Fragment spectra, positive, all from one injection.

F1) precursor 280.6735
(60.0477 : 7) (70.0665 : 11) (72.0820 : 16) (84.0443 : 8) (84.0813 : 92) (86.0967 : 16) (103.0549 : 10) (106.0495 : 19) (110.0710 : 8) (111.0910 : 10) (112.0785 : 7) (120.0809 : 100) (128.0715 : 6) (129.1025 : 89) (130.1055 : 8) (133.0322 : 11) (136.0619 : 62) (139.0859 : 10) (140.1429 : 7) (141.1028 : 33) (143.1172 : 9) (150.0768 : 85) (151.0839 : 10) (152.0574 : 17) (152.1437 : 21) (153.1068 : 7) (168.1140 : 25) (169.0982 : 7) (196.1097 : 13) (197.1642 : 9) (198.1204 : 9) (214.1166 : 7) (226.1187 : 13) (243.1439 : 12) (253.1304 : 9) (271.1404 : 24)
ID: Fragments with one fitting formula: 72.0820 C4H10N+, 70.0665 C4H8N+. No confident formula. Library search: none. RT = 0.5 min

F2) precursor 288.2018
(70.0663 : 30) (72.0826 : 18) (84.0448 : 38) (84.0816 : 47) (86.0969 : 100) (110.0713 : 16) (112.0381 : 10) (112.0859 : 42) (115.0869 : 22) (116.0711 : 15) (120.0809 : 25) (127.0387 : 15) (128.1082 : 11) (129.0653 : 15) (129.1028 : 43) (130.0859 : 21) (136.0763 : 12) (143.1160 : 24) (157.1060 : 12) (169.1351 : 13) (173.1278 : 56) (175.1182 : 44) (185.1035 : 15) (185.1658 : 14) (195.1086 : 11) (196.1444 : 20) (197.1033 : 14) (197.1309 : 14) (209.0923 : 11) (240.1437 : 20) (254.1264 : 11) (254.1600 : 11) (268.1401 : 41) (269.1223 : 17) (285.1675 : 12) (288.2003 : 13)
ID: Ion formula probably C12H26N5O3+. Class: Carboxylic acids and derivatives. RT = 0.6 min.
Annotated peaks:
- 70.0663: C4H8N+
- 84.0448: C4H6NO+
- 84.0816: C5H10N+
- 86.0969: C5H12N+
- 110.0713: C5H8N3+
- 112.0381: C5H6NO2+
- 112.0859: C5H10N3+
- 115.0869: C5H11N2O+
- 116.0711: C5H10NO2+
- 127.0387: C6H7O3+
- 128.1082: C7H14NO+
- 129.0653: C5H9N2O2+
- 130.0859: C6H12NO2+
- 136.0763: C8H10NO+
- 169.1351: C9H17N2O+
- 173.1278: C8H17N2O2+
- 175.1182: C6H15N4O2+
- 185.1035: C7H13N4O2+
- 185.1658: C10H21N2O+
- 196.1444: C10H18N3O+ (loss of C2H8N2O2)
- 240.1437: C10H18N5O2+ (loss of C2H8O)
- 254.1600: C11H20N5O2+ (loss of CH6O)
- 288.2003: C12H26N5O3+ precursor
Ranked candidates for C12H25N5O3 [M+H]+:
- isoleucylarginine, CCC(C)C(N)C(=O)NC(CCCN=C(N)N)C(=O)O: 0.15
- LR dipeptide, CC(C)CC(N)C(=O)NC(CCCN=C(N)N)C(=O)O: 0.10
- other: 0.75

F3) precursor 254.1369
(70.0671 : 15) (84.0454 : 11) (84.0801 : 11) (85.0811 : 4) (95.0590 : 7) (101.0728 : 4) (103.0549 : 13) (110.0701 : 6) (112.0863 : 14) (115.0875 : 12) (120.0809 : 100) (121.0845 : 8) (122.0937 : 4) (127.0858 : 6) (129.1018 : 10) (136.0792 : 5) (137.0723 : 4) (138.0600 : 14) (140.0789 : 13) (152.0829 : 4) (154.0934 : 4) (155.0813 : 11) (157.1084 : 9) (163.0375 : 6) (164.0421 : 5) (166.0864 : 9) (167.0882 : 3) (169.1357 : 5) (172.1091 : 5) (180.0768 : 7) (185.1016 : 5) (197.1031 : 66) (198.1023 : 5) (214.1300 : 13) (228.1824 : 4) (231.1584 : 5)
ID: Ion formula probably C13H20NO4+. This scan alone may not settle the call. RT = 0.6 min.
Annotated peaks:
- 84.0454: C4H6NO+
- 84.0801: C5H10N+
- 103.0549: C8H7+
- 166.0864: C9H12NO2+ (loss of C4H8O2)

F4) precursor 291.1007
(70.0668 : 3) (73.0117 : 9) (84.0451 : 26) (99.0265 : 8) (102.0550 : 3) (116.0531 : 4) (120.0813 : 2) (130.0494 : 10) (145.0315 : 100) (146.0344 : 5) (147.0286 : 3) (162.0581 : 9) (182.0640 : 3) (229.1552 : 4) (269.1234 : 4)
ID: Tentatively CC=CSCC(NC(=O)CCC(N)C(=O)O)C(=O)O (C11H18N2O5S, [M+H]+). RT = 1.0 min.
Annotated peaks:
- 73.0117: C3H5S+
- 84.0451: C4H6NO+
- 99.0265: C5H7S+
- 130.0494: C5H8NO3+
- 145.0315: C6H9O2S+
- 162.0581: C6H12NO2S+
Ranked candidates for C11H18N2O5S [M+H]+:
- CC=CSCC(NC(=O)CCC(N)C(=O)O)C(=O)O: 0.63
- other: 0.37

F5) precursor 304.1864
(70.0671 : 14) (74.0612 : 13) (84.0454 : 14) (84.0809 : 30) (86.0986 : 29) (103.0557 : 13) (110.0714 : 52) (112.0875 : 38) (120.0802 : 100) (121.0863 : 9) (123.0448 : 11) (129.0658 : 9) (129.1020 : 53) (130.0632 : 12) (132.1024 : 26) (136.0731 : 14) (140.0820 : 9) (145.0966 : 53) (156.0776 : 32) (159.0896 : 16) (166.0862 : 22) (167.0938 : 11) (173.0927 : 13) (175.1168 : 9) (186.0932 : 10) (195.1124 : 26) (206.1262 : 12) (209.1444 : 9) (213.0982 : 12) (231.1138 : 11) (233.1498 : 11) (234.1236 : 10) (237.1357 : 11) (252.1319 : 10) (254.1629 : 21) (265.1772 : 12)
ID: Ion C13H26N3O5+, likely [M+H]+ of C13H25N3O5; structure open. This scan alone may not settle the call. RT = 1.0 min.
Annotated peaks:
- 74.0612: C3H8NO+
- 84.0454: C4H6NO+
- 84.0809: C5H10N+
- 103.0557: C8H7+
- 110.0714: C5H8N3+
- 112.0875: C5H10N3+
- 123.0448: C7H7O2+
- 129.0658: C5H9N2O2+
- 130.0632: C9H8N+
- 132.1024: C6H14NO2+
- 140.0820: C6H10N3O+
- 145.0966: C6H13N2O2+
- 159.0896: C10H11N2+
- 166.0862: C9H12NO2+
- 173.0927: C7H13N2O3+
- 195.1124: C10H15N2O2+
- 233.1498: C10H21N2O4+ (loss of C3H5NO)
- 234.1236: C12H16N3O2+ (loss of CH10O3)
- 252.1319: C12H18N3O3+ (loss of CH8O2)
- 265.1772: C11H25N2O5+ (loss of C2HN)
Ranked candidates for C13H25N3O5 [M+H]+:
- Thr-Ala-Leu, CC(C)CC(NC(=O)C(C)NC(=O)C(N)C(C)O)C(=O)O: 0.08
- Thr-Ala-Ile, CCC(C)C(NC(=O)C(C)NC(=O)C(N)C(C)O)C(=O)O: 0.08
- other: 0.84

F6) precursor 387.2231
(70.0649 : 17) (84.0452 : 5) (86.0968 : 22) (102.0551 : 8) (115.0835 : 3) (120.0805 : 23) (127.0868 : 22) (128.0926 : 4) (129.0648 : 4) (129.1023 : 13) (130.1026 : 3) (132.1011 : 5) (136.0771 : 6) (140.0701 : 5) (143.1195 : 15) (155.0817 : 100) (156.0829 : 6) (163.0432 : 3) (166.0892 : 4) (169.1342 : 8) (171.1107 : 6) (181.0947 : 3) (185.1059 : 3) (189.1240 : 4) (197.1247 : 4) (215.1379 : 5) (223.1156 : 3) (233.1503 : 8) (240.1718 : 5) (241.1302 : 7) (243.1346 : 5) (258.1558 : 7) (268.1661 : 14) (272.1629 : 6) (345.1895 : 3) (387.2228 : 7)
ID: Ion formula probably C17H31N4O6+. This scan alone may not settle the call. RT = 1.2 min.
Annotated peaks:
- 70.0649: C4H8N+
- 84.0452: C4H6NO+
- 86.0968: C5H12N+
- 102.0551: C4H8NO2+
- 127.0868: C6H11N2O+
- 132.1011: C6H14NO2+
- 136.0771: C8H10NO+
- 140.0701: C7H10NO2+
- 143.1195: C7H15N2O+
- 155.0817: C7H11N2O2+
- 169.1342: C9H17N2O+
- 171.1107: C8H15N2O2+
- 189.1240: C8H17N2O3+
- 215.1379: C10H19N2O3+
- 233.1503: C10H21N2O4+
- 240.1718: C12H22N3O2+
- 268.1661: C13H22N3O3+
- 387.2228: C17H31N4O6+ precursor

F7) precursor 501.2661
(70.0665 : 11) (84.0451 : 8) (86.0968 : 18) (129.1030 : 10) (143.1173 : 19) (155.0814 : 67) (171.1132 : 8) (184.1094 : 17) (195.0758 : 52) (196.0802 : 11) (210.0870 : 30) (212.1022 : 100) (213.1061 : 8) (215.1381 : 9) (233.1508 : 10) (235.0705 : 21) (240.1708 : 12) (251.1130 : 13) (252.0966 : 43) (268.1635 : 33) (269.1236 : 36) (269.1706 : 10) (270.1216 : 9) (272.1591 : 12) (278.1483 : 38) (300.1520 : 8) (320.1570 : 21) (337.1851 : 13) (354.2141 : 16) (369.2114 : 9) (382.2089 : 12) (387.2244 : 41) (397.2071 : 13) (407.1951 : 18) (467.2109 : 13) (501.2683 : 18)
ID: Fragments with one fitting formula: 86.0968 C5H12N+, 84.0451 C4H6NO+, 70.0665 C4H8N+. No confident formula. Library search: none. RT = 1.4 min

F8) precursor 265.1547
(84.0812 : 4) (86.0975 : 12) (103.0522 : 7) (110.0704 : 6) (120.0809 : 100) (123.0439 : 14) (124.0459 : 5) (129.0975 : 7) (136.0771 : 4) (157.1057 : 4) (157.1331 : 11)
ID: [M+H]+ of C14H20N2O3; probably Phenylalanylvaline, CC(C)C(NC(=O)C(N)Cc1ccccc1)C(=O)O or a near isomer. Class: Carboxylic acids and derivatives. RT = 1.6 min.
Annotated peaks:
- 86.0975: C5H12N+
- 103.0522: C8H7+
- 123.0439: C7H7O2+
- 136.0771: C8H10NO+
- 157.1331: C8H17N2O+
Ranked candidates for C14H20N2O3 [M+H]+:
- Phenylalanylvaline, CC(C)C(NC(=O)C(N)Cc1ccccc1)C(=O)O: 0.89
- other: 0.11

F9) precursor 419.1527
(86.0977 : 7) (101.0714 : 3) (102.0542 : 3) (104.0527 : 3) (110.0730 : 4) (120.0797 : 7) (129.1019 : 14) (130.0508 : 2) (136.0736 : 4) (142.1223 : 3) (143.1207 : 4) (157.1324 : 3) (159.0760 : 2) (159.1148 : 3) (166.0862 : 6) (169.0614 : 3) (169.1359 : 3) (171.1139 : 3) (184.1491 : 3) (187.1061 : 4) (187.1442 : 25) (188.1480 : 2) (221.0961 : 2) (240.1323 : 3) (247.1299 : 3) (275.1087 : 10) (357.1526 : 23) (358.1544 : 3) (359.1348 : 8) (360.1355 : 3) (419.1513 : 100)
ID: Neutral losses: C2H4O2 to 359.1348. Fragments with one fitting formula: 102.0542 C4H8NO2+, 101.0714 C4H9N2O+, 86.0977 C5H12N+. Formula candidates: C20H24FN4O3S+, score 0.11. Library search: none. RT = 1.7 min

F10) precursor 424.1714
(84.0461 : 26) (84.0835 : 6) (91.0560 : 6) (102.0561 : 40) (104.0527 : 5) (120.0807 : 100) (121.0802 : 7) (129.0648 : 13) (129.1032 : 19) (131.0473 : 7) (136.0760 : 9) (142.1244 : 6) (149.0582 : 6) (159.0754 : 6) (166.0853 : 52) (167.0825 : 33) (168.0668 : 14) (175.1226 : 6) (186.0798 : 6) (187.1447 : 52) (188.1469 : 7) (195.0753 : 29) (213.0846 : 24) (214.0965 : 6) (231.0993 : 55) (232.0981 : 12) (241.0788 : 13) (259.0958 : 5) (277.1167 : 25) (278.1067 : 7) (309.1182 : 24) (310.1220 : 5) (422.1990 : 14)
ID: [M+H]+ of C19H25N3O8; a weak lead is Glu-Glu-Phe, NC(CCC(=O)O)C(=O)NC(CCC(=O)O)C(=O)NC(Cc1ccccc1)C(=O)O or something close to it. Class: Polypeptides. RT = 1.8 min.
Annotated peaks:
- 102.0561: C4H8NO2+
- 129.0648: C5H9N2O2+
- 136.0760: C8H10NO+
- 149.0582: C9H9O2+
- 159.0754: C6H11N2O3+
- 166.0853: C9H12NO2+
- 167.0825: C8H11N2O2+
- 168.0668: C8H10NO3+
- 175.1226: C11H15N2+
- 187.1447: C9H19N2O2+
- 195.0753: C9H11N2O3+
- 213.0846: C9H13N2O4+
- 214.0965: C12H12N3O+
- 232.0981: C13H14NO3+
- 259.0958: C15H15O4+
- 277.1167: C14H17N2O4+
Ranked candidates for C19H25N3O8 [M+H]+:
- Glu-Glu-Phe, NC(CCC(=O)O)C(=O)NC(CCC(=O)O)C(=O)NC(Cc1ccccc1)C(=O)O: 0.64
- other: 0.36

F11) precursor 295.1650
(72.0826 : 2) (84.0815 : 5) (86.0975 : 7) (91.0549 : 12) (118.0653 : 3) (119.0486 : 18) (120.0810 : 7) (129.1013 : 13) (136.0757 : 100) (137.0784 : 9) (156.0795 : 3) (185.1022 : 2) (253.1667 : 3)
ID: [M+H]+ of C15H22N2O4; probably H-Tyr-Ile-OH, CCC(C)C(NC(=O)C(N)Cc1ccc(O)cc1)C(=O)O or a near isomer. RT = 1.9 min.
Annotated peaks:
- 84.0815: C5H10N+
- 86.0975: C5H12N+
- 91.0549: C7H7+
- 119.0486: C8H7O+
- 136.0757: C8H10NO+
Ranked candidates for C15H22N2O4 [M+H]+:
- H-Tyr-Ile-OH, CCC(C)C(NC(=O)C(N)Cc1ccc(O)cc1)C(=O)O: 0.36
- H-Tyr-Leu-OH, CC(C)CC(NC(=O)C(N)Cc1ccc(O)cc1)C(=O)O: 0.19
- H-Leu-Tyr-OH, CC(C)CC(N)C(=O)NC(Cc1ccc(O)cc1)C(=O)O: 0.04
- other: 0.41

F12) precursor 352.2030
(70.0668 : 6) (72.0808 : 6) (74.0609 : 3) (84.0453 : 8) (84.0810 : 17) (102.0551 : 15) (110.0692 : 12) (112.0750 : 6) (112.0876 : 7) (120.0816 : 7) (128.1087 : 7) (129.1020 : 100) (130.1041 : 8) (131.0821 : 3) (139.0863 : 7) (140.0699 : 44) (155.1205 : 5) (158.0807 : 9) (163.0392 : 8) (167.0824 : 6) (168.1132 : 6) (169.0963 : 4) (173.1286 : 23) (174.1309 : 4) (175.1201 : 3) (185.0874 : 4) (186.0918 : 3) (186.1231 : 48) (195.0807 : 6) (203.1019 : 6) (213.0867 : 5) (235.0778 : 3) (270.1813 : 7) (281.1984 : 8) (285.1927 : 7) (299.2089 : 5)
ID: Fragments with one fitting formula: 102.0551 C4H8NO2+, 84.0810 C5H10N+, 84.0453 C4H6NO+, 72.0808 C4H10N+, 70.0668 C4H8N+. No confident formula. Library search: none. RT = 2.0 min

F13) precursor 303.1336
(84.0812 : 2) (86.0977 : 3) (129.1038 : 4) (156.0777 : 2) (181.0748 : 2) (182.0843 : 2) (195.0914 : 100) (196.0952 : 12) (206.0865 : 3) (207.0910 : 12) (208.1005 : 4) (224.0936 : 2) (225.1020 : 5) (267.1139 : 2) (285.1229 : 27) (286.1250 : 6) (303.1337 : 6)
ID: Tentatively Aspergillspin B, OCC(O)C(O)CC(O)c1nccc2c1[nH]c1ccccc12 (C16H18N2O4, [M+H]+). RT = 2.2 min.
Annotated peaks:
- 195.0914: C13H11N2+
- 207.0910: C14H11N2+ (loss of C2H8O4)
- 225.1020: C14H13N2O+ (loss of C2H6O3)
- 285.1229: C16H17N2O3+ (loss of H2O)
- 303.1337: C16H19N2O4+ precursor
Ranked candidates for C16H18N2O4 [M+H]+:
- Aspergillspin B, OCC(O)C(O)CC(O)c1nccc2c1[nH]c1ccccc12: 0.62
- other: 0.38

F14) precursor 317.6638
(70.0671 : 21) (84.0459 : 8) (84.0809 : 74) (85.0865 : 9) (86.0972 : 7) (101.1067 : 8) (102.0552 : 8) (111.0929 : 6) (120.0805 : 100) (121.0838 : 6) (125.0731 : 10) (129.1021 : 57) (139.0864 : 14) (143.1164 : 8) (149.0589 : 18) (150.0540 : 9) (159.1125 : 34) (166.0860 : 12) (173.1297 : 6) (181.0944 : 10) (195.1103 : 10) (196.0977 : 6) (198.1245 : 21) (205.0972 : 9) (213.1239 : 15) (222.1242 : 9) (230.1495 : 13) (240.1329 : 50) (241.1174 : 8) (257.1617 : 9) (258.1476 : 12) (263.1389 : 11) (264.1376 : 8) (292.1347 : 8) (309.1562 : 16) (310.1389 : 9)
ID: Fragments with one fitting formula: 111.0929 C6H11N2+, 102.0552 C4H8NO2+, 101.1067 C5H13N2+, 86.0972 C5H12N+, 84.0809 C5H10N+, 84.0459 C4H6NO+. No confident formula. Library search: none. RT = 2.4 min

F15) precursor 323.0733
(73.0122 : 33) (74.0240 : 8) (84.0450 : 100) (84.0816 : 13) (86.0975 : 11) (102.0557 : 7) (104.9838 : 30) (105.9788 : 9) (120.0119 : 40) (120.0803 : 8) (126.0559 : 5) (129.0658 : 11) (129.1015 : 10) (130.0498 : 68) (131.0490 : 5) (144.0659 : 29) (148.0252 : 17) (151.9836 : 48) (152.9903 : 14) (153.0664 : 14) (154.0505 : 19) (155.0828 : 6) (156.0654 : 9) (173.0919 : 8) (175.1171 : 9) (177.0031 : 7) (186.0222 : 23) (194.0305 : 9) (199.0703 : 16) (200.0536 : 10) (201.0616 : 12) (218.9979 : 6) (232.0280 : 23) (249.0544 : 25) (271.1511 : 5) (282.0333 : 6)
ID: Tentatively gamma-glutamyl-S-allylmercaptocysteine, C=CCSSCC(NC(=O)CCC(N)C(=O)O)C(=O)O (C11H18N2O5S2, [M+H]+). RT = 2.4 min.
Annotated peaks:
- 73.0122: C3H5S+
- 74.0240: C2H4NO2+
- 84.0450: C4H6NO+
- 84.0816: C5H10N+
- 86.0975: C5H12N+
- 102.0557: C4H8NO2+
- 104.9838: C3H5S2+
- 120.0119: C3H6NO2S+
- 126.0559: C6H8NO2+
- 129.0658: C5H9N2O2+
- 130.0498: C5H8NO3+
- 131.0490: C9H7O+
- 144.0659: C6H10NO3+
- 151.9836: C3H6NO2S2+
- 153.0664: C7H9N2O2+
- 154.0505: C7H8NO3+
- 155.0828: C7H11N2O2+
- 156.0654: C7H10NO3+
- 173.0919: C7H13N2O3+
- 177.0031: C6H9O2S2+
- 186.0222: C7H8NO3S+
- 194.0305: C6H12NO2S2+
- 199.0703: C8H11N2O4+
- 249.0544: C8H13N2O5S+ (loss of C3H6S)
Ranked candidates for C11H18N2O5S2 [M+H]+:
- gamma-glutamyl-S-allylmercaptocysteine, C=CCSSCC(NC(=O)CCC(N)C(=O)O)C(=O)O: 0.66
- other: 0.34

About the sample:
Source given for the study: food metagenome
Mass spectrometer: maXis
Preparation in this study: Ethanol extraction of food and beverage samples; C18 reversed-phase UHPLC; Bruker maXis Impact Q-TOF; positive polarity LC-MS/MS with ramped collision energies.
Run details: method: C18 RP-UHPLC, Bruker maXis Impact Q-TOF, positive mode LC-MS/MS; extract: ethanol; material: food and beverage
Title: Global Foodomics dataset 3500
MassIVE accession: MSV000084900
